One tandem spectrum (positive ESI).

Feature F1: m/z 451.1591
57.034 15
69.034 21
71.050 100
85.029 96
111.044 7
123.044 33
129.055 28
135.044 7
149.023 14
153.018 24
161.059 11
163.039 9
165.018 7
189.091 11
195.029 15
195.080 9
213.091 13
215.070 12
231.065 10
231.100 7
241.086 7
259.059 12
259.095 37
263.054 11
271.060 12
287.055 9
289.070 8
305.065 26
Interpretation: Small ions: 129.055 C6H9O3+, 123.044 C7H7O2+, 111.044 C6H7O2+, 85.029 C4H5O2+, 71.050 C4H7O+, 69.034 C4H5O+. Collision energy 27.5.

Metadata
Source given for the study: Hypericum longistylum
Mass spectrometer: Q Exactive
Study: Reference metabolome of Hypericum longistylum, several tissues, redundant spectra removed
